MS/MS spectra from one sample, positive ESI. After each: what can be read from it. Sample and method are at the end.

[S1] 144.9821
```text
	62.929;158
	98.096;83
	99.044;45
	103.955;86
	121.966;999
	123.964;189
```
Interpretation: Likely inorganic or metal-containing ion. Elutes at 5.2 min.

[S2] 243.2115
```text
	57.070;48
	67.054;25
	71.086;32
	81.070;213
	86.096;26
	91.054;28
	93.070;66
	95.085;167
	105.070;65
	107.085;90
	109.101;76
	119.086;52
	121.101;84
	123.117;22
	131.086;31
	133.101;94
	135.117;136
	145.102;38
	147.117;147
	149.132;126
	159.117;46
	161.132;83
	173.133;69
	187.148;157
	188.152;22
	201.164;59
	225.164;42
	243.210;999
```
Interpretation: Mass differences fit C3H6 to 201.164, C4H8 to 187.148. By mass alone: 149.132 C11H17+, 147.117 C11H15+, 135.117 C10H15+, 133.101 C10H13+, 121.101 C9H13+, 107.085 C8H11+, 95.085 C7H11+, 81.070 C6H9+. Formula: undetermined. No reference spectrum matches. Elutes at 5.0 min.

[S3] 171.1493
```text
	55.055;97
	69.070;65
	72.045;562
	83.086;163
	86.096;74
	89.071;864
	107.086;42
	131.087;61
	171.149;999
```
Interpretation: C9H19N2O+; most likely C9H18N2O as [M+H]+. No structure assigned. Elutes at 5.1 min.
Chance of each structure for C9H18N2O [M+H]+: 3-Cyclohexyl-1,1-dimethylurea, CN(C)C(=O)NC1CCCCC1 (16%); not listed (84%)

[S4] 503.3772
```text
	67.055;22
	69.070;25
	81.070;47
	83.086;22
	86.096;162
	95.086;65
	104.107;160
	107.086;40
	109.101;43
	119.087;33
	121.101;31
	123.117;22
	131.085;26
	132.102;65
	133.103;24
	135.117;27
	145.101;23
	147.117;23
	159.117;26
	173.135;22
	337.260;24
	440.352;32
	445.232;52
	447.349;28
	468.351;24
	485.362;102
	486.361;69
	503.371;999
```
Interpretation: By mass alone: 135.117 C10H15+, 121.101 C9H13+, 109.101 C8H13+, 107.086 C8H11+, 104.107 C5H14NO+, 95.086 C7H11+, 86.096 C5H12N+, 81.070 C6H9+. Commonly read as 104.107 (choline), 86.096 (leucine or isoleucine immonium), though other structures fit. Formula: undetermined. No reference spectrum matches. Elutes at 5.1 min.

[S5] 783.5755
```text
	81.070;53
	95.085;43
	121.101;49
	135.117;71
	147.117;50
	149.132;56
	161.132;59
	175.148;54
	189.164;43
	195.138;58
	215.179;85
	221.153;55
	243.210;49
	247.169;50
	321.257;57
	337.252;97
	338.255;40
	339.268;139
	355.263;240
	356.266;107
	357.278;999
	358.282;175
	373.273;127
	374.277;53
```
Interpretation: [M+H]+ of C48H78O8; a weak lead is CC(CCC(=O)O)C1CCC2C3C(O)CC4CC(OC(=O)CCC(C)C5CCC6C7C(O)CC8CC(O)CCC8(C)C7CC(O)C56C)CCC4(C)C3CCC12C or something close to it. Elutes at 5.1 min.
Chance of each structure for C48H78O8 [M+H]+: CC(CCC(=O)O)C1CCC2C3C(O)CC4CC(OC(=O)CCC(C)C5CCC6C7C(O)CC8CC(O)CCC8(C)C7CC(O)C56C)CCC4(C)C3CCC12C (38%); CC(CCC(=O)OC1CCC2(C)C(C1)CC(O)C1C2CC(O)C2(C)C(C(C)CCC(=O)O)CCC12)C1CCC2C3CCC4CC(O)CCC4(C)C3CC(O)C12C (10%); CC(CCC(=O)OC1CCC2(C)C(C1)CC(O)C1C2CC(O)C2(C)C(C(C)CCC(=O)O)CCC12)C1CCC2C3C(O)CC4CC(O)CCC4(C)C3CCC12C (7%); not listed (45%)

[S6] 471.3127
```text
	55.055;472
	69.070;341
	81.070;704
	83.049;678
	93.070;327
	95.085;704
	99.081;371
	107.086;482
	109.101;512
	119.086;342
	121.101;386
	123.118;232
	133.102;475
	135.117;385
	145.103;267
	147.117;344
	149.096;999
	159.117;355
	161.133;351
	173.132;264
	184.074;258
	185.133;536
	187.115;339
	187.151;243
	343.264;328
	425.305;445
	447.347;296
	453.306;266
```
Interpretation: C29H43O5+; most likely C29H42O5 as [M+H]+. No structure assigned. This scan alone may not settle the call. Elutes at 5.0 min.

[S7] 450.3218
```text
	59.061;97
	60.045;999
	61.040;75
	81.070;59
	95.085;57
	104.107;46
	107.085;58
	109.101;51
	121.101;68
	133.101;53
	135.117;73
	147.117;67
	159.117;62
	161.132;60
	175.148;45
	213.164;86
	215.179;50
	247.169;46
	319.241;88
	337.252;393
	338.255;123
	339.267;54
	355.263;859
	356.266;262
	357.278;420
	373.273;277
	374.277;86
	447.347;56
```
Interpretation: Ion formula probably C26H44NO5+. Elutes at 5.1 min.

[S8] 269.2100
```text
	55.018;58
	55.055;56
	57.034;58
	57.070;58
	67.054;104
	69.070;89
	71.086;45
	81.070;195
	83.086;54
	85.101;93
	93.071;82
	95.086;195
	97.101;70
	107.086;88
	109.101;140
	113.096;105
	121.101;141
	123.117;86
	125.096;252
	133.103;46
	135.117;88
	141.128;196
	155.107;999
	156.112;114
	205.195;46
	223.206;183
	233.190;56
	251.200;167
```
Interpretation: Mass differences fit H2O to 251.200, CH2O2 to 223.206. Tentatively the lipid FA 16:2;O (C16H28O3, [M+H]+). Elutes at 5.2 min.

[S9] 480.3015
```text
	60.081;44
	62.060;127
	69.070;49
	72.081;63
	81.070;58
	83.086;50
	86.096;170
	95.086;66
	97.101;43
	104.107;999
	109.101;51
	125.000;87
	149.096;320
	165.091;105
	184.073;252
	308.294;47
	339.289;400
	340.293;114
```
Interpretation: By mass alone: 109.101 C8H13+, 104.107 C5H14NO+, 95.086 C7H11+, 86.096 C5H12N+, 83.086 C6H11+, 81.070 C6H9+, 72.081 C4H10N+, 62.060 C2H8NO+. Commonly read as 104.107 (choline), though other structures fit. Formula: undetermined. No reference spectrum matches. Elutes at 5.2 min.

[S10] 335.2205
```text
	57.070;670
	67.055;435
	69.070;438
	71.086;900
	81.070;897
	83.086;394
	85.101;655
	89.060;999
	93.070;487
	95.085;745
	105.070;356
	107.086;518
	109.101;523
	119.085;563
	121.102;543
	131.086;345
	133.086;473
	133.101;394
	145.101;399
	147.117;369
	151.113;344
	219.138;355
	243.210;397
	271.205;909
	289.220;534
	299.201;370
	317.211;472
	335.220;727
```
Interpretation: Mass differences fit H2O to 317.211, 2 H2O to 299.201, CH2O2 + H2O to 271.205. Composition C20H31O4+; not identified further. This scan alone may not settle the call. Elutes at 5.2 min.
Chance of each structure for C20H30O4 [M+H]+: CC1(C(=O)O)CCCC2(C)C3CC4OC(C)(C)C4(O)C=C3CCC12 (6%); CC(C)C1=CC23CCC4C(C)(C(=O)O)CCCC4(C)C2CC1OO3 (3%); 9,13-Epidioxy-8(14)-abieten-18-oic acid, CC(C)C12C=C3CCC4C(C)(C(=O)O)CCCC4(C)C3(CC1)OO2 (3%); not listed (88%)

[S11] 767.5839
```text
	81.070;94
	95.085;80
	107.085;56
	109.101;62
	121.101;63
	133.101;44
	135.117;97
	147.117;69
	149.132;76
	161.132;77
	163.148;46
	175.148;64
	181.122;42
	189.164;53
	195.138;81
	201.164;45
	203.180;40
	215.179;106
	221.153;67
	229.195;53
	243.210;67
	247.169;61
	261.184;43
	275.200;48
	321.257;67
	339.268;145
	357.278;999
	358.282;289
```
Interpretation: [M+H]+ of C48H78O7; a weak lead is CC(CCC(=O)OC1CCC2(C)C(CCC3C2CC(O)C2(C)C(C(C)CCC(=O)O)CCC32)C1)C1CCC2C3CCC4CC(O)CCC4(C)C3CC(O)C12C or something close to it. Elutes at 5.0 min.
Chance of each structure for C48H78O7 [M+H]+: CC(CCC(=O)OC1CCC2(C)C(C1)CC(O)C1C2CCC2(C)C(C(C)CCC(=O)O)CCC12)C1CCC2C3C(O)CC4CC(O)CCC4(C)C3CCC12C (12%); CC(CCC(=O)OC1CCC2(C)C(CCC3C2CC(O)C2(C)C(C(C)CCC(=O)O)CCC32)C1)C1CCC2C3CCC4CC(O)CCC4(C)C3CC(O)C12C (8%); CC(CCC(=O)O)C1CCC2C3C(O)CC4CC(OC(=O)CCC(C)C5CCC6C7CCC8CC(O)CCC8(C)C7CC(O)C56C)CCC4(C)C3CCC12C (3%); CC(CCC(=O)OC1CCC2(C)C(C1)CC(O)C1C2CCC2(C)C(C(C)CCC(=O)O)CCC12)C1CCC2C3CC(O)C4CC(O)CCC4(C)C3CCC12C (3%); CC(CCC(=O)OC1CC2CC(O)CCC2(C)C2CCC3(C)C(C(C)CCC(=O)O)CCC3C12)C1CCC2C3C(O)CC4CC(O)CCC4(C)C3CCC12C (3%); not listed (71%)

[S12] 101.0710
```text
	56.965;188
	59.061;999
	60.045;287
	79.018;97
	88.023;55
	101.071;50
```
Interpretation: Mass differences fit C2H2O to 59.061. C4H9N2O+; most likely C4H8N2O as [M+H]+. No structure assigned. Elutes at 5.1 min.
Chance of each structure for C4H8N2O [M+H]+: N-(1-aminoethenyl)acetamide, C=C(N)NC(C)=O (19%); N-(methyliminomethyl)acetamide, CN=CNC(C)=O (7%); not listed (74%)

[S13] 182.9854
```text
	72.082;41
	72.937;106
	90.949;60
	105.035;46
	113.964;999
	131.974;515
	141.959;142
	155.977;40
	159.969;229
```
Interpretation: Likely inorganic or metal-containing ion. Elutes at 5.1 min.

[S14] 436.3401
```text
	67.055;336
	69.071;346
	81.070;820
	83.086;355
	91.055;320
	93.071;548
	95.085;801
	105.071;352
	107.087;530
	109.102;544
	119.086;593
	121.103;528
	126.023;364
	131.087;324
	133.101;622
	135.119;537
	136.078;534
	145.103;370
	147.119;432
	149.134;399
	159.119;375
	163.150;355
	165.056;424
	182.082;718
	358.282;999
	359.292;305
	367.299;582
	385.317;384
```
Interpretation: By mass alone: 133.101 C10H13+, 119.086 C9H11+, 109.102 C8H13+, 107.087 C8H11+, 95.085 C7H11+, 93.071 C7H9+, 83.086 C6H11+, 81.070 C6H9+. Formula: undetermined. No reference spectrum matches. Elutes at 5.0 min.

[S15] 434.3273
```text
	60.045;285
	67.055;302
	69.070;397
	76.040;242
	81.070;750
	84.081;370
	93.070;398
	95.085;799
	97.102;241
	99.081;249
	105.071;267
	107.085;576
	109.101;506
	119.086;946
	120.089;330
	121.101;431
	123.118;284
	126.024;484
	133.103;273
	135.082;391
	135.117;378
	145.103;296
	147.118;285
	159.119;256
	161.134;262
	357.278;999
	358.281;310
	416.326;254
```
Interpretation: Composition C26H44NO4+; not identified further. This scan alone may not settle the call. Elutes at 5.1 min.

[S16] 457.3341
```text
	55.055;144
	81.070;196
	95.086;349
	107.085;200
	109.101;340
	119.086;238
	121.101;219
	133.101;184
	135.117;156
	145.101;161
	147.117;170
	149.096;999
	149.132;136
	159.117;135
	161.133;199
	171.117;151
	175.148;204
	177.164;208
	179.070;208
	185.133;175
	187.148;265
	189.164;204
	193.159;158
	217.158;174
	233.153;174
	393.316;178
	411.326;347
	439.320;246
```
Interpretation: Mass differences fit CH2O2 + H2O to 393.316. C29H45O4+; most likely C29H44O4 as [M+H]+. No structure assigned. Elutes at 5.2 min.
Chance of each structure for C29H44O4 [M+H]+: 30-Norhederagenin, C=C1CCC2(C(=O)O)CCC3(C)C(=CCC4C5(C)CCC(O)C(C)(CO)C5CCC43C)C2C1 (11%); CC(C)=CCCC1=C2C(CC3(C)C2CC(O)C2C4(C)CCC(O)C(C)C4CCC23C)OC1=O (4%); not listed (85%)

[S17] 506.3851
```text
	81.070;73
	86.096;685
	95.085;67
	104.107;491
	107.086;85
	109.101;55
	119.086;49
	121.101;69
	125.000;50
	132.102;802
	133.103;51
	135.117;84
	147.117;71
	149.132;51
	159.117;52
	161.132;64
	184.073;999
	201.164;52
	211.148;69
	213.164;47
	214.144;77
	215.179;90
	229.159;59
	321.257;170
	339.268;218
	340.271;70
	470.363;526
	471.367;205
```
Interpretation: Mass differences fit 2 H2O to 470.363. By mass alone: 147.117 C11H15+, 135.117 C10H15+, 121.101 C9H13+, 107.086 C8H11+, 104.107 C5H14NO+, 95.085 C7H11+, 86.096 C5H12N+, 81.070 C6H9+. Commonly read as 104.107 (choline), though other structures fit. Formula: undetermined. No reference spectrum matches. Elutes at 5.1 min.

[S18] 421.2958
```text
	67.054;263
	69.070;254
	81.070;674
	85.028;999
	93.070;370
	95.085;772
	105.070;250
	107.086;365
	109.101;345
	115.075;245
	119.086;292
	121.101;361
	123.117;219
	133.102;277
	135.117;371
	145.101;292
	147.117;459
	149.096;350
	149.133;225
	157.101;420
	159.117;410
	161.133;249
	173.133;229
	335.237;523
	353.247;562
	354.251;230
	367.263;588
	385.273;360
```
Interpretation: Mass differences fit 2 H2O to 385.273, 3 H2O to 367.263. C25H41O5+; most likely C25H40O5 as [M+H]+. No structure assigned. This scan alone may not settle the call. Elutes at 5.1 min.
Chance of each structure for C25H40O5 [M+H]+: COC(=O)CCC(C)C1CCC2C3C(=O)C(O)C4CC(O)CCC4(C)C3CCC12C (in silico) (7%); COC(=O)CCC(C)C1CCC2C3OC(=O)CC4CC(O)CCC4(C)C3CCC12C (6%); COC(=O)CCC(C)C1CCC2C3C(CCC12C)C1(C)CCC(O)CC1(O)C3C=O (4%); COC(=O)CCC(C)C1CCC2C3CCC4CC(O)CCC4(C)C3C(O)C(=O)C12C (3%); COC(=O)CCC(C)C1CCC2C3CC(=O)OC4CC(O)CCC4(C)C3CCC12C (3%); not listed (77%)

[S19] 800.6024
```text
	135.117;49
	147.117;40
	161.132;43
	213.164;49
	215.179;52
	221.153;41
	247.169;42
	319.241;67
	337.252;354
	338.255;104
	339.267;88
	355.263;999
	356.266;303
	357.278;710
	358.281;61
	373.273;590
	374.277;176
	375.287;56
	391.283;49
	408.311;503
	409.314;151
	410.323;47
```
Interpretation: Ion formula probably C48H82NO8+. Another ion of the same compound would help confirm this. Elutes at 5.0 min.

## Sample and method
Organism or sample type: Mus musculus
MS platform: Q-Exactive
Preparation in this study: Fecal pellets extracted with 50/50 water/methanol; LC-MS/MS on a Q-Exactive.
Cage: 3
Genotype: LDLR knockout
Setting: On counter
Extract: 50/50 water/methanol
Latitude and longitude as deposited: 32.84 N, 117.26 W
Time: collection 13
Medium: high-fat diet
Material: feces
Treatment: room air control
Dose: 8 weeks
Data set: Mouse Fecal Metabolites
Keywords: Mouse, Fecal, Feces
Repository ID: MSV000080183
